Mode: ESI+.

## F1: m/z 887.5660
* [459.2179, 6]
* [473.2352, 7]
* [474.2253, 5]
* [487.2541, 7] (C25H35N4O6+)
* [515.2448, 41]
* [516.2460, 17]
* [543.2334, 3]
* [547.2689, 11] (C34H35N4O3+)
* [548.2673, 6]
* [575.2646, 100] (C35H35N4O4+)
* [576.2666, 42]
* [577.2707, 13]
* [593.2637, 7] (C36H37N2O6+)
* [594.2819, 5] (C37H40NO6+)
* [611.2554, 4]
* [869.5644, 6]
* [870.5629, 5]
* [885.5524, 19]
* [887.5700, 15] (precursor)
Assignment: Ion formula probably C55H75N4O6+. This scan alone may not settle the call. (p = 0.79). It comes off at 11.1 min.

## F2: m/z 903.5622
* [473.2342, 5]
* [531.2369, 6]
* [533.2562, 4] (C33H33N4O3+)
* [547.2393, 6]
* [559.2318, 4] (C34H31N4O4+)
* [575.2603, 16] (C32H37N3O7+•)
* [576.2717, 8]
* [589.2433, 9] (C35H33N4O5+)
* [591.2568, 26] (C35H35N4O5+)
* [592.2582, 11]
* [593.2725, 4] (C35H37N4O5+)
* [607.2554, 42] (C35H35N4O6+)
* [608.2547, 13]
* [609.2681, 13] (C35H37N4O6+)
* [610.2717, 4]
* [625.2634, 18] (C35H37N4O7+)
* [626.2690, 6]
* [661.3000, 12] (C39H41N4O6+)
* [662.3102, 5] (C41H44NO7+)
* [825.5300, 21] (C53H69N4O4+ (loss of C2H6O3))
* [826.5308, 9]
* [827.5351, 5]
* [853.5256, 13] (C54H69N4O5+ (loss of CH6O2))
* [854.5275, 10]
* [885.5511, 83] (C55H73N4O6+ (loss of H2O))
* [886.5553, 46] (C55H74N4O6+•)
* [887.5596, 18]
* [903.5613, 100] (precursor)
Assignment: Likely formula C55H74N4O7 ([M+H]+, ion C55H75N4O7+). (p = 0.83). It comes off at 11.1 min.
Possible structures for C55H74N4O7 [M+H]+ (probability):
  C=Cc1c(C)c2cc3nc(c4c5nc(cc6[nH]c(cc1[nH]2)c(C)c6CC)C(C)=C5C(=O)OC4(O)C(=O)OC)C(CCC(=O)OCC=C(C)CCCC(C)CCCC(C)CCCC(C)C)C3C, p=18%
  C=Cc1c(C)c2cc3nc(c4c5[nH]c(cc6nc(cc1[nH]2)C(CO)=C6CC)c(C)c5C(=O)C4(O)C(=O)OC)C(CCC(=O)OCC=C(C)CCCC(C)CCCC(C)CCCC(C)C)C3C (in silico), p=3%
  none of these, p=79%

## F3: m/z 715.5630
* [102.1302, 2]
* [107.0872, 2]
* [137.1303, 2]
* [167.1012, 2]
* [175.1529, 3]
* [179.0747, 2]
* [180.1127, 3]
* [203.1705, 3]
* [207.1778, 2]
* [233.1898, 3] (C16H25O+)
* [291.2060, 4]
* [293.2099, 61]
* [294.2104, 10]
* [305.1929, 2]
* [345.2787, 3] (C23H37O2+)
* [411.3650, 2]
* [422.3536, 2]
* [423.3752, 4]
* [433.3067, 3] (C28H42NaO2+)
* [435.3152, 2]
* [441.3232, 3]
* [445.3421, 5] (C30H46NaO+)
* [461.3370, 2]
* [463.3620, 3]
* [484.3991, 3]
* [686.6329, 2]
* [713.5700, 10]
* [715.5652, 100] (precursor)
Assignment: Ion formula probably C46H76NaO4+. This scan alone may not settle the call. (p = 0.72). It comes off at 10.9 min.

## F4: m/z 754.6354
* [181.0826, 6]
* [189.1657, 11]
* [191.1035, 8]
* [201.1281, 6] (C14H17O+)
* [215.1785, 5] (C16H23+)
* [229.1188, 6]
* [297.1876, 5]
* [327.2651, 13]
* [339.2732, 23]
* [341.2755, 7]
* [383.3305, 10] (C27H43O+)
* [393.3322, 6]
* [407.3316, 37] (C29H43O+)
* [408.3300, 15]
* [411.3275, 62] (C28H43O2+)
* [412.3260, 14]
* [417.3153, 12]
* [435.3236, 64]
* [436.3369, 18]
* [453.3362, 100] (C30H45O3+)
* [454.3405, 30]
* [455.3538, 8] (C30H47O3+)
* [471.3477, 92] (C30H47O4+)
* [472.3487, 27]
* [473.3483, 10] (C29H47NO4+•)
* [709.5348, 7]
* [709.5840, 9]
* [710.5836, 7]
Assignment: Likely formula C48H80O5 ([M+NH4]+, ion C48H84NO5+). (p = 0.80). It comes off at 10.9 min.
Possible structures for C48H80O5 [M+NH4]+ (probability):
  CCCCCCCCCCCCCCCCCC(=O)OC1CCC2(C)C(CCC3(C)C2C(=O)C=C2C4CC(C)(C(=O)O)CCC4(C)CCC23C)C1(C)C, p=23%
  none of these, p=77%

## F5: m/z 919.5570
* [175.1436, 6] (C8H19N2O2+)
* [476.2479, 8]
* [501.2308, 6] (C37H29N2+)
* [503.2516, 23]
* [504.2444, 13]
* [535.2276, 6]
* [536.2341, 11]
* [537.2518, 10] (C32H33N4O4+)
* [538.2585, 12] (C34H36NO5+)
* [563.2214, 11]
* [565.2530, 14] (C31H37N2O8+)
* [566.2365, 6] (C29H34N4O8+•)
* [579.2659, 7]
* [607.2439, 6] (C36H35N2O7+)
* [622.2887, 8] (C37H40N3O6+)
* [623.2497, 34] (C35H35N4O7+)
* [624.2474, 9] (C36H36N2O8+•)
* [625.2586, 21]
* [641.2598, 35] (C35H37N4O8+)
* [642.2708, 10] (C35H38N4O8+•)
* [815.5251, 7]
* [815.5721, 7] (C54H75N2O4+)
* [832.5583, 6] (C53H74N3O5+ (loss of C2HNO3))
* [859.5578, 6]
* [901.5488, 25] (C55H73N4O7+ (loss of H2O))
* [902.5569, 17] (C55H74N4O7+•)
* [903.5366, 9] (C55H73N3O8+•)
* [919.5581, 100]
Assignment: Ion formula probably C55H75N4O8+. (p = 0.54). It comes off at 11.1 min.
Possible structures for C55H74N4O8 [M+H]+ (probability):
  C=CC1=C(C)C2=NC1=CC1=NC(=C(CC)C1=CO)C=C1N=C(C(C(=O)O)=C1C)C(C(O)(O)C(C)=O)=C1NC(=C2)C(C)C1CCC(=O)OCC=C(C)CCCC(C)CCCC(C)CCCC(C)C, p=16%
  CCc1c(C=O)c2cc3[nH]c(cc4nc(c5c6nc(cc1[nH]2)C(C)=C6C(=O)C5C(=O)OC)C(CCC(=O)OCC=C(C)CCCC(C)CCCC(C)CCCC(C)C)C4C)c(C)c3C(O)CO (in silico), p=3%
  none of these, p=81%

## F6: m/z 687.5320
* [459.3235, 100] (C30H44NaO2+)
* [460.3259, 28]
* [461.3346, 5]
* [687.5313, 85] (precursor)
Assignment: Likely formula C44H72O4 ([M+Na]+, ion C44H72NaO4+). Another ion of the same compound would help confirm this. (p = 0.73). It comes off at 11.1 min.

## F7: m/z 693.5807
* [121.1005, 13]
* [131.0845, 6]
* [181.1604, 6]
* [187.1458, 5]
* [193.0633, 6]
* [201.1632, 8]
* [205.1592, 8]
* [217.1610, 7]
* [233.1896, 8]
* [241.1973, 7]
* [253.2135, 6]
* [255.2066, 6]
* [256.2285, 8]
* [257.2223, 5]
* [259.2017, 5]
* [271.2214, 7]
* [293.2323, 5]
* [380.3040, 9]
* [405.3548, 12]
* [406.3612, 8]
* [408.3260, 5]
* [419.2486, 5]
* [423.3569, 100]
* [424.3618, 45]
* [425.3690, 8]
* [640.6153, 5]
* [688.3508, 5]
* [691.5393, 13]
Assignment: Ion formula probably C46H77O4+. Another ion of the same compound would help confirm this. Much of the strong signal is not assigned to this ion. It comes off at 10.9 min.

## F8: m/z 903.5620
* [473.2341, 5]
* [531.2408, 9] (C33H31N4O3+)
* [545.2208, 8]
* [547.2391, 7]
* [548.2348, 4]
* [575.2582, 4]
* [589.2440, 12] (C35H33N4O5+)
* [590.2516, 6] (C37H36NO6+)
* [591.2578, 25] (C35H35N4O5+)
* [592.2631, 5]
* [605.2393, 30] (C35H33N4O6+)
* [606.2442, 13]
* [607.2537, 50] (C35H35N4O6+)
* [608.2581, 22]
* [609.2658, 15]
* [610.2714, 6]
* [623.2523, 10] (C35H35N4O7+)
* [624.2572, 9] (C35H36N4O7+•)
* [625.2673, 19] (C35H37N4O7+)
* [626.2655, 8]
* [825.5277, 20]
* [826.5330, 10]
* [853.5270, 14] (C54H69N4O5+ (loss of CH6O2))
* [854.5272, 8]
* [885.5497, 84] (C55H73N4O6+ (loss of H2O))
* [886.5535, 48]
* [887.5566, 17]
* [903.5637, 100] (precursor)
Assignment: Likely formula C55H74N4O7 ([M+H]+, ion C55H75N4O7+). (p = 0.82). It comes off at 11.1 min.
Possible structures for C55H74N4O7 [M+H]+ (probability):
  C=Cc1c(C)c2cc3nc(c4c5nc(cc6[nH]c(cc1[nH]2)c(C)c6CC)C(C)=C5C(=O)OC4(O)C(=O)OC)C(CCC(=O)OCC=C(C)CCCC(C)CCCC(C)CCCC(C)C)C3C, p=18%
  C=Cc1c(C)c2cc3nc(c4c5[nH]c(cc6nc(cc1[nH]2)C(CO)=C6CC)c(C)c5C(=O)C4(O)C(=O)OC)C(CCC(=O)OCC=C(C)CCCC(C)CCCC(C)CCCC(C)C)C3C (in silico), p=3%
  none of these, p=79%

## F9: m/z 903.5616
* [476.2546, 6] (C28H34N3O4+)
* [513.2160, 3]
* [520.2442, 6] (C29H34N3O6+)
* [531.2370, 19]
* [532.2457, 3]
* [533.2381, 4] (C29H33N4O6+)
* [559.2341, 14] (C34H31N4O4+)
* [560.2485, 4]
* [591.2569, 100] (C35H35N4O5+)
* [592.2625, 30]
* [593.2556, 7] (C37H37O7+)
* [606.2778, 9]
* [607.2848, 9]
* [625.2479, 4]
* [823.5198, 3]
* [883.5586, 5]
* [884.5244, 4]
* [885.5425, 6]
* [887.5767, 4]
* [901.5524, 18]
* [903.5551, 15]
Assignment: Likely formula C55H74N4O7 ([M+H]+, ion C55H75N4O7+). This scan alone may not settle the call. (p = 0.77). It comes off at 10.9 min.

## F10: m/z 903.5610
* [473.2348, 4]
* [515.2443, 4]
* [531.2398, 8]
* [547.2401, 5]
* [559.2386, 4]
* [575.2660, 9] (C35H35N4O4+)
* [576.2695, 5] (C32H38N3O7+)
* [589.2444, 12] (C35H33N4O5+)
* [590.2465, 5]
* [591.2601, 26] (C35H35N4O5+)
* [592.2602, 10]
* [607.2548, 54] (C35H35N4O6+)
* [608.2592, 22]
* [609.2682, 14] (C35H37N4O6+)
* [610.2731, 4]
* [624.2567, 6]
* [625.2662, 25] (C35H37N4O7+)
* [626.2708, 8]
* [661.2993, 4] (C39H41N4O6+)
* [825.5327, 22] (C53H69N4O4+ (loss of C2H6O3))
* [826.5313, 12] (C54H70N2O5+•)
* [827.5316, 4]
* [853.5267, 18] (C54H69N4O5+ (loss of CH6O2))
* [854.5265, 10]
* [885.5510, 96] (C55H73N4O6+ (loss of H2O))
* [886.5555, 54] (C55H74N4O6+•)
* [887.5588, 19]
* [903.5629, 100] (precursor)
Assignment: Likely formula C55H74N4O7 ([M+H]+, ion C55H75N4O7+). (p = 0.83). It comes off at 11.1 min.
Possible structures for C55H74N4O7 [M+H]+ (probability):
  C=Cc1c(C)c2cc3nc(c4c5nc(cc6[nH]c(cc1[nH]2)c(C)c6CC)C(C)=C5C(=O)OC4(O)C(=O)OC)C(CCC(=O)OCC=C(C)CCCC(C)CCCC(C)CCCC(C)C)C3C, p=18%
  C=Cc1c(C)c2cc3nc(c4c5[nH]c(cc6nc(cc1[nH]2)C(CO)=C6CC)c(C)c5C(=O)C4(O)C(=O)OC)C(CCC(=O)OCC=C(C)CCCC(C)CCCC(C)CCCC(C)C)C3C (in silico), p=3%
  none of these, p=79%

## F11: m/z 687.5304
* [179.1770, 3]
* [422.3640, 4]
* [459.3249, 88] (C30H44NaO2+)
* [460.3242, 23]
* [461.3297, 4]
* [500.3424, 5]
* [685.4262, 3]
* [687.5287, 100] (precursor)
Assignment: Likely formula C44H72O4 ([M+Na]+, ion C44H72NaO4+). Another ion of the same compound would help confirm this. (p = 0.70). It comes off at 11.0 min.

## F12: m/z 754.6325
* [137.1331, 5] (C10H17+)
* [189.1291, 4]
* [201.1290, 6]
* [203.1422, 6] (C14H19O+)
* [217.1217, 4] (C14H17O2+)
* [219.1735, 7] (C15H23O+)
* [229.1158, 4]
* [327.2668, 14] (C23H35O+)
* [339.2671, 21] (C24H35O+)
* [340.2698, 5]
* [341.2924, 7]
* [383.3310, 9] (C27H43O+)
* [393.3067, 6]
* [407.3285, 35] (C29H43O+)
* [408.3339, 9]
* [411.3286, 40]
* [412.3279, 16]
* [413.3316, 4]
* [417.3179, 11]
* [435.3240, 44]
* [436.3330, 16] (C30H44O2+•)
* [453.3365, 100] (C30H45O3+)
* [454.3420, 21]
* [471.3463, 91] (C30H47O4+)
* [472.3480, 33]
* [473.3537, 5]
* [709.5626, 9]
* [710.5706, 6] (C45H76NO5+ (loss of C3H8))
Assignment: Likely formula C48H80O5 ([M+NH4]+, ion C48H84NO5+). (p = 0.80). It comes off at 11.0 min.
Possible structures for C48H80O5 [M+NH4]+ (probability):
  CCCCCCCCCCCCCCCCCC(=O)OC1CCC2(C)C(CCC3(C)C2C(=O)C=C2C4CC(C)(C(=O)O)CCC4(C)CCC23C)C1(C)C, p=23%
  none of these, p=77%

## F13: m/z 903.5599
* [504.2505, 5]
* [515.2438, 4]
* [531.2400, 15]
* [532.2444, 6]
* [559.2317, 11] (C34H31N4O4+)
* [560.2327, 4]
* [591.2571, 100] (C35H35N4O5+)
* [592.2596, 28]
* [593.2620, 7]
* [606.2766, 3]
* [607.2506, 5]
* [625.2651, 5] (C35H37N4O7+)
* [883.5132, 5]
* [884.5459, 5]
* [885.5516, 4]
* [901.5422, 22]
* [903.5591, 17] (precursor)
Assignment: Likely formula C55H74N4O7 ([M+H]+, ion C55H75N4O7+). This scan alone may not settle the call. (p = 0.77). It comes off at 10.9 min.

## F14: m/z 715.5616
* [137.1387, 3]
* [159.1145, 4]
* [203.1855, 3]
* [249.1812, 3]
* [291.1942, 5]
* [293.2086, 90] (C16H30NaO3+)
* [294.2112, 13]
* [315.2645, 3]
* [385.2863, 3]
* [388.2299, 3]
* [395.3609, 4]
* [445.3373, 5]
* [713.5653, 14]
* [715.5599, 100] (precursor)
Assignment: Ion formula probably C46H76NaO4+. This scan alone may not settle the call. (p = 0.72). It comes off at 10.9 min.

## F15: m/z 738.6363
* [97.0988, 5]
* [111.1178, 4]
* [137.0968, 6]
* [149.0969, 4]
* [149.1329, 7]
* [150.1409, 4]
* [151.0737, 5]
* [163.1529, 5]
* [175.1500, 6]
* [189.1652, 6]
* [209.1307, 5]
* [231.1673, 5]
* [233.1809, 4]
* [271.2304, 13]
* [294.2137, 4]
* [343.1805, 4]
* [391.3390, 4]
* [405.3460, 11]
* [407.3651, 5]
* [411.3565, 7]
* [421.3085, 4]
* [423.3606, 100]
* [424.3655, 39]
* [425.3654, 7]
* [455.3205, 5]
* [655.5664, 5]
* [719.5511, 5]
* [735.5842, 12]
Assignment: Low-mass fragments fit 149.1329 C11H17+, 137.0968 C9H13O+. Formula: undetermined. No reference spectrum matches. It comes off at 10.9 min.

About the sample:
Organism: Atta texana
Instrument: maXis
Study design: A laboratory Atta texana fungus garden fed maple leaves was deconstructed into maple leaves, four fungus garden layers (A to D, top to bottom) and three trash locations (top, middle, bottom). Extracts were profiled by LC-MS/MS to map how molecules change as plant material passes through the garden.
Run details: setting: fungus garden layer D; material: fungus garden; method: C18 reversed phase LC, maXis Q-TOF, ESI positive; extract: dichloromethane-methanol (2:1)
Project: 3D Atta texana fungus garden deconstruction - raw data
